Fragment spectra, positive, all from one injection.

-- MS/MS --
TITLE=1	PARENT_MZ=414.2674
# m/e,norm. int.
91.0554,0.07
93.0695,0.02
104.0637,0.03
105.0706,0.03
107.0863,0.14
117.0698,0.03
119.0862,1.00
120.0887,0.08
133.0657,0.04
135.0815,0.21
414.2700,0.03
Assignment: Fragments with one fitting formula: 135.0815 C9H11O+, 119.0862 C9H11+, 107.0863 C8H11+, 91.0554 C7H7+. Formula: undetermined. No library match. Elutes at 360 s.

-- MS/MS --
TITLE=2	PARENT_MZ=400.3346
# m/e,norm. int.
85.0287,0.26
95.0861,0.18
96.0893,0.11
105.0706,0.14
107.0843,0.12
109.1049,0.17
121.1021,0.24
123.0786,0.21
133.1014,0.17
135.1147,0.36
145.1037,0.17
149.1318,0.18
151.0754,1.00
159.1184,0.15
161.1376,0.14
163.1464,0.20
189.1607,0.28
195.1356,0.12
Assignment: Fragments with one fitting formula: 133.1014 C10H13+, 121.1021 C9H13+, 105.0706 C8H9+, 95.0861 C7H11+, 85.0287 C4H5O2+. Formula: undetermined. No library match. Elutes at 438 s.

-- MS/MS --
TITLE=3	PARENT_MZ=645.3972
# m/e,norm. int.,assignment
138.1028,0.06,
140.0732,0.06,
166.0925,0.07,
173.1215,0.06,
174.1367,0.07,
175.1312,0.07,
177.1116,0.15,
179.1509,0.07,
199.0195,0.11,
207.0926,0.05,
213.1058,0.06,
221.1153,0.06,C11H18NaO3+
247.2344,0.06,
297.2372,0.05,
325.1978,0.06,
346.2751,0.11,
469.3624,1.00,C29H50NaO3+
470.3685,0.30,
Assignment: Likely formula C35H58O9 ([M+Na]+, ion C35H58NaO9+). A better scan would help confirm this. Confidence 0.88. Elutes at 452 s.

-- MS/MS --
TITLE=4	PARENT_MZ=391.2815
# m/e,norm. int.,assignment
84.0464,0.06,
95.0878,0.06,
107.0776,0.05,
110.0688,0.06,
119.0856,0.10,C9H11+
137.0963,0.38,C9H13O+
149.0927,0.08,
161.0590,0.07,C10H9O2+
165.0907,1.00,C10H13O2+
166.0979,0.15,C10H14O2+•
173.1325,0.07,C13H17+
177.0476,0.07,
177.0908,0.05,C11H13O2+
189.0872,0.06,
256.2798,0.07,
389.2310,0.07,
Assignment: Tentatively 9'-Carboxy-alpha-chromanol, Cc1c(C)c2c(c(C)c1O)CCC(C)(CCCC(C)CCCC(C)C(=O)O)O2 (C24H38O4, [M+H]+). Confidence 0.59. Elutes at 454 s.
Structure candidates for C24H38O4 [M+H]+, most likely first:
9'-Carboxy-alpha-chromanol, Cc1c(C)c2c(c(C)c1O)CCC(C)(CCCC(C)CCCC(C)C(=O)O)O2 0.59
not listed 0.41

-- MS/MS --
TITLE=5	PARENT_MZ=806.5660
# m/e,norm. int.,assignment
146.9801,0.04,
147.1037,0.05,
184.0724,1.00,C5H15NO4P+
185.0773,0.05,
191.1284,0.04,
263.1326,0.04,
283.9964,0.04,
301.1552,0.04,
307.1500,0.04,
377.2585,0.20,
378.2751,0.07,C19H41NO4P+
449.2640,0.06,C22H42O7P+
451.2903,0.12,
452.2753,0.06,C21H43NO7P+
457.3487,0.04,
542.2502,0.04,
803.5387,0.04,
806.5599,0.06,
Assignment: Likely formula C46H80NO8P ([M+H]+, ion C46H81NO8P+). Confidence 0.91. Elutes at 469 s.

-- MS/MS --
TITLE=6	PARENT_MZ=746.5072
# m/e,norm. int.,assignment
101.0600,0.14,C5H9O2+
120.9648,0.24,
133.0841,0.49,
145.9983,0.21,
164.0075,0.60,
165.1006,0.13,
177.1134,0.14,
184.0723,1.00,C5H15NO4P+
279.2688,0.48,C19H35O+
361.2698,0.22,
364.2611,0.25,C18H39NO4P+
385.2705,0.71,C18H42O6P+
386.2773,0.19,
463.2201,0.25,
605.4852,0.15,
703.4608,0.41,C40H66NO7P+•
704.5019,0.13,C41H71NO6P+
746.5085,0.41,C43H73NO7P+ precursor
Assignment: Tentative composition C43H73NO7P+. A better scan would help confirm this. Confidence 0.72. Elutes at 534 s.

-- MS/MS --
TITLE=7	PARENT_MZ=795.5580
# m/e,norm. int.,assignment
89.0597,0.22,
101.0961,0.07,C6H13O+
132.1095,0.07,
133.0849,0.35,
147.1020,0.12,C7H15O3+
175.1013,0.08,
177.1130,0.23,
184.0729,1.00,C5H15NO4P+
185.0723,0.11,
205.1405,0.08,
213.1232,0.12,C10H17N2O3+
221.1676,0.08,
235.1010,0.07,
235.1589,0.10,
249.1670,0.10,
347.2046,0.08,
349.3054,0.08,C18H41N2O4+
727.5582,0.08,
Assignment: Likely formula C44H76NO8P ([M+NH4]+, ion C44H80N2O8P+). Confidence 0.74. Elutes at 540 s.

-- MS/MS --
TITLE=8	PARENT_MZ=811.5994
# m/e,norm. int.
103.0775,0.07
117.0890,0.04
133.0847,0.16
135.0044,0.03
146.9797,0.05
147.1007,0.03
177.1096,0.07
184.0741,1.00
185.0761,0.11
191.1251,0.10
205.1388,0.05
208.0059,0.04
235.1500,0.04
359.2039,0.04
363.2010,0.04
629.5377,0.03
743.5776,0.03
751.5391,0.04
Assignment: Tentative composition C46H85NO8P+. What was isolated is the M+1 isotope of that ion. Confidence 0.51. Elutes at 542 s.

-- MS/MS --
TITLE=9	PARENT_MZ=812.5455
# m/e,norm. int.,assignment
89.0617,0.08,
101.0596,0.04,
103.0786,0.04,
133.0812,0.04,
135.0046,0.03,
146.9833,0.05,C4H4O4P+
147.0995,0.03,
177.1111,0.11,
184.0730,1.00,C5H15NO4P+
185.0775,0.10,
186.0790,0.03,
191.1255,0.09,
199.0959,0.04,C10H15O4+
207.9932,0.07,
235.1527,0.05,C11H23O5+
359.2061,0.04,C18H31O7+
385.2341,0.03,
810.5900,0.04,
Assignment: Likely formula C44H78NO10P ([M+H]+, ion C44H79NO10P+). A better scan would help confirm this. Confidence 0.70. Elutes at 544 s.

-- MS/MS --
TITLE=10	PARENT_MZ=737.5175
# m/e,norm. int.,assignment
89.0610,0.11,
133.0830,0.16,
147.1053,0.07,
175.1330,0.08,C9H19O3+
177.1142,0.35,
184.0747,1.00,
185.1157,0.07,
191.1292,0.13,C9H19O4+
193.1550,0.07,C8H21N2O3+
203.1622,0.07,
213.1097,0.11,
270.9556,0.07,
313.2818,0.07,
364.1879,0.07,C16H31NO6P+
399.2530,0.07,
417.2379,0.10,
447.2891,0.07,
567.3204,0.07,C29H48N2O7P+
Assignment: Tentative composition C41H74N2O7P+. Confidence 0.63. Elutes at 547 s.

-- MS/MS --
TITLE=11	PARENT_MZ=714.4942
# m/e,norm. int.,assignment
117.0916,0.05,C6H13O2+
133.0856,0.15,
135.0016,0.14,
139.0728,0.06,C6H12NaO2+
147.1002,0.06,
177.1102,0.05,
184.0748,1.00,
191.1282,0.14,C9H19O4+
238.1628,0.06,
249.1670,0.05,
257.1295,0.05,
270.9792,0.06,
297.1817,0.07,
301.1587,0.06,
313.2767,0.05,
447.2456,0.08,C20H41NaO7P+
575.5009,0.31,C35H68NaO4+
576.5019,0.06,
Assignment: Tentative composition C37H74NNaO8P+. Another ion of the same compound would help confirm this. Confidence 0.77. Elutes at 550 s.

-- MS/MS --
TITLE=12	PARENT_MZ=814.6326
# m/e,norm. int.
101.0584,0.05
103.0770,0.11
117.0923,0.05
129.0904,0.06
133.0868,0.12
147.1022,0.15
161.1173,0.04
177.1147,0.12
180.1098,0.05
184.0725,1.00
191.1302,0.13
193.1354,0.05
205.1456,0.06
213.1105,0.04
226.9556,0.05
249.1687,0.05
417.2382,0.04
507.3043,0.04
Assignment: Fragments with one fitting formula: 133.0868 C6H13O3+, 117.0923 C6H13O2+. Formula: undetermined. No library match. Elutes at 555 s.

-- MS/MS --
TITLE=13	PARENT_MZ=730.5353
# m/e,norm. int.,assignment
89.0603,0.09,
101.0612,0.05,
133.0870,0.15,
147.1008,0.07,C7H15O3+
151.0857,0.05,
177.1115,0.06,
184.0722,1.00,C5H15NO4P+
186.1269,0.09,C13H16N+
189.1439,0.05,
191.1253,0.10,
205.1460,0.06,
239.1490,0.05,
319.1703,0.05,C22H23O2+
385.2408,0.08,
544.4918,0.05,
545.5118,0.06,C33H69O5+
668.4925,0.07,
727.5358,0.05,
Assignment: Likely formula C40H76NO8P ([M+H]+, ion C40H77NO8P+). Confidence 0.78. Elutes at 556 s.

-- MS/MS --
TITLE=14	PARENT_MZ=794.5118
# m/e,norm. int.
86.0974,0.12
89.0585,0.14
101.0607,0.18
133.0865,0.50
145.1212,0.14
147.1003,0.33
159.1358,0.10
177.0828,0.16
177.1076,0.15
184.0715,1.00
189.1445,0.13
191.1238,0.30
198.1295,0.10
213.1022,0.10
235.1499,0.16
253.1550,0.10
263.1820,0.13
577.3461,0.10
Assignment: Fragments with one fitting formula: 101.0607 C5H9O2+, 86.0974 C5H12N+. Formula: undetermined. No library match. Elutes at 565 s.

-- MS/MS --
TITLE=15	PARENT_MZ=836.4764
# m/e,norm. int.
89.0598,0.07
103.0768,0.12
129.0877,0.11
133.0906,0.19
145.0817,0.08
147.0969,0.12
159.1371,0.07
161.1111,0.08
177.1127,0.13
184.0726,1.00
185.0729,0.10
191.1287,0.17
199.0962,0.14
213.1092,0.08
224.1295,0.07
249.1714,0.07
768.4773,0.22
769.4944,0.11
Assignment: Fragments with one fitting formula: 103.0768 C5H11O2+, 89.0598 C4H9O2+. Formula: undetermined. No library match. Elutes at 565 s.

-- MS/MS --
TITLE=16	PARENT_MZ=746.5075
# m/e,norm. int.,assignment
89.0595,0.05,
103.0794,0.06,
120.9654,0.08,
133.0855,0.19,
147.1022,0.06,C7H15O3+
164.0075,0.31,C2H8NNaO4P+
177.1125,0.09,
184.0729,1.00,
185.0765,0.06,
203.1757,0.06,
279.2656,0.09,C17H36NaO+
361.2704,0.31,C21H38NaO3+
385.2691,0.07,
390.2697,0.05,
463.2207,0.05,C23H37NaO6P+
605.4869,0.08,
703.4615,0.16,
704.4644,0.07,
Assignment: Tentative composition C41H74NNaO7P+. Confidence 0.59. Elutes at 566 s.

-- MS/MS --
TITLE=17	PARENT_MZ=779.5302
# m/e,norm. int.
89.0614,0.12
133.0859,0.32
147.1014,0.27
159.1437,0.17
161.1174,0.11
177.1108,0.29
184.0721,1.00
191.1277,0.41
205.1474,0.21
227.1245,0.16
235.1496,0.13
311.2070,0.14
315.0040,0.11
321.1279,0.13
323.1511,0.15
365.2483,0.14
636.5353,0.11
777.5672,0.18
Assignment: Formula: undetermined. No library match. Elutes at 587 s.

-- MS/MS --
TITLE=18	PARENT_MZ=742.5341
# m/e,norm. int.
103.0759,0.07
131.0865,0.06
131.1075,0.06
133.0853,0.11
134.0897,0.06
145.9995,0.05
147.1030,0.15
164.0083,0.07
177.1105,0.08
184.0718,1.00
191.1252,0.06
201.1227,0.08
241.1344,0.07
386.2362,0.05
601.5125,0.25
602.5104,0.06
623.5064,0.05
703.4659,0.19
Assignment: Tentative composition C41H77NO8P+. Elutes at 591 s.

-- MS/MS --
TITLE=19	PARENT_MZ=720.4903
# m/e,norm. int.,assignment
89.0623,0.13,
117.0911,0.10,C6H13O2+
157.0996,0.10,
157.1240,0.14,
175.1307,0.21,
180.1058,0.13,
184.0747,0.79,
189.1458,0.12,
191.1243,0.17,
203.1806,0.14,C15H23+
205.1521,0.10,
227.1262,0.12,
233.1797,0.10,
361.2764,1.00,
364.2595,0.37,C18H39NO4P+
437.2256,0.10,
583.5150,0.33,
718.5474,0.15,
Assignment: Tentative composition C41H71NO7P+. Confidence 0.58. Elutes at 595 s.

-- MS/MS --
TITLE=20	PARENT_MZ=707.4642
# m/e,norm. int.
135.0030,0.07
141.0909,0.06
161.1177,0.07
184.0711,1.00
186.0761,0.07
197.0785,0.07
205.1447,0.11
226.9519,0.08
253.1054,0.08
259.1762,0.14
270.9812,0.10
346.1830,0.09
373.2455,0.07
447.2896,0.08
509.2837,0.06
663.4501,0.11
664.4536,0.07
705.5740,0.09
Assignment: Formula: undetermined. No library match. Elutes at 609 s.

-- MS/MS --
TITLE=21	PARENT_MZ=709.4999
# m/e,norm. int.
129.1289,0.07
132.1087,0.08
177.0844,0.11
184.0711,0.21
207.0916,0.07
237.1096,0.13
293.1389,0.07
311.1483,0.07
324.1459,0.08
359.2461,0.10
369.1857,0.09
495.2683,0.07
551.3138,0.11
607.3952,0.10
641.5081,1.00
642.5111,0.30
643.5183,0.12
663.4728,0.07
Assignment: Fragments with one fitting formula: 129.1289 C8H17O+. Formula: undetermined. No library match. Elutes at 767 s.

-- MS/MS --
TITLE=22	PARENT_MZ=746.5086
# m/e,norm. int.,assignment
95.0875,0.10,
120.9674,0.15,
135.1160,0.12,C10H15+
145.9998,0.14,C4H5NO3P+
164.0078,0.41,C2H8NNaO4P+
184.0724,1.00,
279.2682,0.12,
359.2577,0.13,
361.2731,0.30,
385.2781,0.16,
387.2891,0.16,
417.2359,0.12,C19H39NaO6P+
605.4789,0.13,
703.4640,0.30,C39H69NaO7P+
704.4704,0.14,
705.4763,0.15,C38H69NNaO7P+•
744.4913,0.21,
746.5056,0.42,C41H74NNaO7P+ precursor
Assignment: Tentative composition C41H74NNaO7P+. Class: Glycerophospholipids. Another ion of the same compound would help confirm this. Confidence 0.88. Elutes at 790 s.

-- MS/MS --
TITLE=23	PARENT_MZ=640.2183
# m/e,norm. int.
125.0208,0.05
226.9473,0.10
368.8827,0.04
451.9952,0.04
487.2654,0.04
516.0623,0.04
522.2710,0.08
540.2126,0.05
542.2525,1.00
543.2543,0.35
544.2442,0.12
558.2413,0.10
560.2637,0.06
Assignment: Formula candidates: C28H43NNaO10S2+, score 0.18. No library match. Elutes at 803 s.

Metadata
Species: Mus musculus
Acquired on: maXis 4G
This injection: extract: methanol-water (7:3); treatment: glycocholic acid gavage; material: feces
Study: Bile acids gavage experiment
